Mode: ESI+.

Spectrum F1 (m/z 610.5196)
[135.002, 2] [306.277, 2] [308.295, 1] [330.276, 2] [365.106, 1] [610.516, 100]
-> Ion formula probably C38H69NNaO3+. Another ion of the same compound would help confirm this. Eluted at 11.9 min.
Fragment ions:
- 308.295: C20H38NO+
- 330.276: C20H37NNaO+
- 610.516: C38H69NNaO3+ precursor

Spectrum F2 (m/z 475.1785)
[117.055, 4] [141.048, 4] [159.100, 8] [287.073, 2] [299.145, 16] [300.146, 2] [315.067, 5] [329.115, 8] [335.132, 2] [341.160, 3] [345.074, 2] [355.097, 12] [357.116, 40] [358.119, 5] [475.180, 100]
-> Precursor loses C6H8O6 to 299.145. Low-mass fragments fit 117.055 C5H9O3+. No confident formula. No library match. Eluted at 4.2 min.

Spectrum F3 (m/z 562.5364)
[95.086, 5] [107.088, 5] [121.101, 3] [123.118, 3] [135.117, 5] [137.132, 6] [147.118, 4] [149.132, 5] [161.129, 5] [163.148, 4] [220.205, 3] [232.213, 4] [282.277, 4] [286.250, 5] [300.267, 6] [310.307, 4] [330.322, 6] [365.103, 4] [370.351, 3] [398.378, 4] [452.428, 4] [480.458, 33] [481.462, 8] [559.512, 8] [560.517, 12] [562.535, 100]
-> Formula candidates: C40H68N+ 0.63. If right, neutral C40H67N, [M+H]+. Assuming C40H68N+: main product ions: 480.458 C34H58N+, 398.378 C28H48N+, 300.267 C21H34N+, 220.205 C15H26N+, 163.148 C12H19+, 149.132 C11H17+, 137.132 C10H17+, 135.117 C10H15+, 121.101 C9H13+, 95.086 C7H11+. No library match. Eluted at 13.0 min.

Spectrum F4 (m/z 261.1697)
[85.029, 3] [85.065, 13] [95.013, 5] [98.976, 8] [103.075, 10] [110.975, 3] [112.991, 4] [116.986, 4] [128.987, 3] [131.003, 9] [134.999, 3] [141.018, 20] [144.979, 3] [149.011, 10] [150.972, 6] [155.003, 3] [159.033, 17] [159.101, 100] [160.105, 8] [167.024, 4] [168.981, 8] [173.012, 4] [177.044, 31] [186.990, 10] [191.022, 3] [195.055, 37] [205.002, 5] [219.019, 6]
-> Low-mass fragments fit 103.075 C5H11O2+, 85.065 C5H9O+. No confident formula. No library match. Eluted at 5.0 min.

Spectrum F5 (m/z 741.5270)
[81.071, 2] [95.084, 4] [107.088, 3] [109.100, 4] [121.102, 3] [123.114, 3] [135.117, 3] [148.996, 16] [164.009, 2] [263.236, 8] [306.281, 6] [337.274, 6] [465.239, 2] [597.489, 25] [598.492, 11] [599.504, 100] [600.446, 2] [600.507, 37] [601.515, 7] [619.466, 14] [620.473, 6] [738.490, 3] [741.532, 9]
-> Ion formula probably C41H75NO8P+. What was isolated is the M+1 isotope of that ion. Eluted at 11.1 min.

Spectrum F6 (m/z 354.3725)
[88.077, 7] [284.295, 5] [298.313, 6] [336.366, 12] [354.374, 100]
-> Ion formula probably C23H48NO+. Eluted at 11.0 min.

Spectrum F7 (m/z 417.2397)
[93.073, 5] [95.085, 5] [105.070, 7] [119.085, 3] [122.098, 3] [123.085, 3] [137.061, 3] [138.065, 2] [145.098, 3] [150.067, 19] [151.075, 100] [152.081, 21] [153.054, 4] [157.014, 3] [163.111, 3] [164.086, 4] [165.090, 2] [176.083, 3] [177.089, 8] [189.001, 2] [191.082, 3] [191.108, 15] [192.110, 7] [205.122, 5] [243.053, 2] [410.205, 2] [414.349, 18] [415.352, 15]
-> Low-mass fragments fit 105.070 C8H9+, 95.085 C7H11+. No confident formula. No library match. Eluted at 10.5 min.

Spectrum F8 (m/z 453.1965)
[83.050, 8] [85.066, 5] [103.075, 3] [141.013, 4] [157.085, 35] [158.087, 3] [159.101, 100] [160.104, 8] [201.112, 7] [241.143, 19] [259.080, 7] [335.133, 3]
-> Ion formula probably C19H33O12+. Eluted at 4.2 min.
Fragment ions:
- 83.050: C5H7O+
- 85.066: C5H9O+
- 157.085: C8H13O3+
- 159.101: C8H15O3+
- 201.112: C10H17O4+
- 241.143: C13H21O4+
- 259.080: C11H15O7+
Possible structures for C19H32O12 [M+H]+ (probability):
- CC(OC1OC(COC2OCC(O)(CO)C2O)C(O)C(O)C1O)C1CC(=O)OC1(C)C, p=15%
- not listed, p=85%

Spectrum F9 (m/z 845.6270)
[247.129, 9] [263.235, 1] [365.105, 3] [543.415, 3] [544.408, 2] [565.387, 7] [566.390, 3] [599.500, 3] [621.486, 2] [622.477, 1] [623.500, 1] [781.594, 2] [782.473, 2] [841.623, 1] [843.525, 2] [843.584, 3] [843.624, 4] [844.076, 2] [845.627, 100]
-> Ion formula probably C52H86NaO7+. A better scan would help confirm this. Eluted at 13.0 min.
Fragment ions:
- 247.129: C13H20NaO3+
- 263.235: C16H32NaO+
- 543.415: C36H56NaO2+
- 544.408: C32H57NaO5+•
- 845.627: C52H86NaO7+ precursor

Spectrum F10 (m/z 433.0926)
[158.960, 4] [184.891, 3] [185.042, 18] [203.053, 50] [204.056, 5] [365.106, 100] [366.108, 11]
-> Formula candidates: C19H22NaO8S+ 0.35. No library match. Eluted at 13.1 min.

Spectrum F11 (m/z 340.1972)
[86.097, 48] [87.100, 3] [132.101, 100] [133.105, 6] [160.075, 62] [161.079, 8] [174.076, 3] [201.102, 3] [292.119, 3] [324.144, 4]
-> Low-mass fragments fit 86.097 C5H12N+. Formula candidates: C14H30NO8+ 0.50. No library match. Eluted at 0.4 min.

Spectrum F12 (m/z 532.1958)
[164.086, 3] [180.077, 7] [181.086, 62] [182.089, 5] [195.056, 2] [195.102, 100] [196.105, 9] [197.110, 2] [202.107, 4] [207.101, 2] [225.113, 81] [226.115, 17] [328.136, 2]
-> Formula candidates: C22H34N3O10S+ 0.18. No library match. Eluted at 3.2 min.

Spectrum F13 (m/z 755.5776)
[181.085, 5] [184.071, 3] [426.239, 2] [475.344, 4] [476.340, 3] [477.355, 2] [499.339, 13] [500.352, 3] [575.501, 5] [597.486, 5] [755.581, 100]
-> Ion formula probably C45H80NaO7+. Eluted at 12.9 min.
Fragment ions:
- 499.339: C29H48NaO5+
- 755.581: C45H80NaO7+ precursor

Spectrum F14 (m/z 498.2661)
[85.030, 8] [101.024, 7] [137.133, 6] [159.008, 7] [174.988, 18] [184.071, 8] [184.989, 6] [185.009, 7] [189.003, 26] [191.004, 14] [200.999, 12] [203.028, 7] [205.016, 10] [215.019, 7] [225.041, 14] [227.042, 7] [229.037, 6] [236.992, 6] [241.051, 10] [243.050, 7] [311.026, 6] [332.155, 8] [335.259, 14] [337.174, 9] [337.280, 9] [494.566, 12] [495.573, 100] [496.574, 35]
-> Low-mass fragments fit 137.133 C10H17+. No confident formula. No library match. Eluted at 9.9 min.

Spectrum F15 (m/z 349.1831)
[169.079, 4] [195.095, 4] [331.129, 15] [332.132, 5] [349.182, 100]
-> Ion formula probably C14H30NaO8+. Another ion of the same compound would help confirm this. Eluted at 3.1 min.

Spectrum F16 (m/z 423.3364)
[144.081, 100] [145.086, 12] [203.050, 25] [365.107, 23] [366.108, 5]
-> Likely the lipid FA 18:2 amide of tryptamine (C28H42N2O, [M+H]+). Eluted at 8.9 min.
Fragment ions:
- 144.081: C10H10N+

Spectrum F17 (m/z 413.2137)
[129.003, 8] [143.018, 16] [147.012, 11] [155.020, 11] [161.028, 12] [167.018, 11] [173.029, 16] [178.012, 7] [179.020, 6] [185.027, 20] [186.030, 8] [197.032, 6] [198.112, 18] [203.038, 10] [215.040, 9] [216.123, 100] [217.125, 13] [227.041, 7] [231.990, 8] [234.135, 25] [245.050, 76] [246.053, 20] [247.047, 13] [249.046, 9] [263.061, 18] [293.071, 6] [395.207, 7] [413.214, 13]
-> C16H33N2O10+; most likely C16H32N2O10 as [M+H]+. No structure assigned. A better scan would help confirm this. Eluted at 0.2 min.
Fragment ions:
- 129.003: CH5O7+
- 143.018: C2H7O7+
- 167.018: C4H7O7+
- 173.029: C3H9O8+
- 198.112: C10H16NO3+
- 215.040: C5H11O9+
- 216.123: C10H18NO4+
- 234.135: C13H18N2O2+•
- 245.050: C6H13O10+
- 413.214: C16H33N2O10+ precursor

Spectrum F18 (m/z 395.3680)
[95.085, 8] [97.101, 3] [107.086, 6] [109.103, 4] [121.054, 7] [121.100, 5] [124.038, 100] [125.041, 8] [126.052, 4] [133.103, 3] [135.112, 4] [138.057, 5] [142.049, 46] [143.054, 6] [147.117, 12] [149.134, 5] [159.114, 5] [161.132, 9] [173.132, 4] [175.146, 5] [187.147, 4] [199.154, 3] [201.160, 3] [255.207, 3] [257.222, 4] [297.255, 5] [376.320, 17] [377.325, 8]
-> Low-mass fragments fit 161.132 C12H17+, 147.117 C11H15+, 142.049 C6H8NO3+, 95.085 C7H11+. No confident formula. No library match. Eluted at 9.2 min.

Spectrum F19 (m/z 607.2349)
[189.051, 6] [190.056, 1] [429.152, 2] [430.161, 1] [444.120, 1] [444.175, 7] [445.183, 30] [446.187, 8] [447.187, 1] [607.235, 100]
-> Tentatively COc1cc(CC(CO)C(CO)Cc2cc(OC)c(OC3OC(CO)C(O)C(O)C3O)c(OC)c2)cc(OC)c1O or a related isomer (C28H40O13, [M+Na]+). Likely class: Lignan glycosides. Eluted at 3.7 min.
Fragment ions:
- 429.152: C21H26NaO8+
- 444.175: C22H29NaO8+•
- 445.183: C22H30NaO8+
- 607.235: C28H40NaO13+ precursor
Possible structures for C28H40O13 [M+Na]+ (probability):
- COc1cc(CC(CO)C(CO)Cc2cc(OC)c(OC3OC(CO)C(O)C(O)C3O)c(OC)c2)cc(OC)c1O, p=41%
- COc1cc(CC(CO)C(COC2OC(CO)C(O)C(O)C2O)Cc2cc(OC)c(O)c(OC)c2)cc(OC)c1O, p=18%
- COCC(Cc1cc(OC)c(O)c(OC)c1)C(COC1OC(CO)C(O)C(O)C1O)Cc1cc(O)c(O)c(OC)c1, p=3%
- not listed, p=38%

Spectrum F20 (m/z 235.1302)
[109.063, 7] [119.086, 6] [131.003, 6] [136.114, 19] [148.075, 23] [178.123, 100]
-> Composition C12H20NaO3+; not identified further. Another ion of the same compound would help confirm this. Some main peaks are unassigned, so the spectrum may be mixed. Eluted at 5.5 min.

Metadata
Source given for the study: food metagenome
MS platform: maXis
Material: food and beverage
Method: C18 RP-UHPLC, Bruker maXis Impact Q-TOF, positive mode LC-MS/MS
Extract: ethanol
Dataset: Global Foodomics dataset 3500
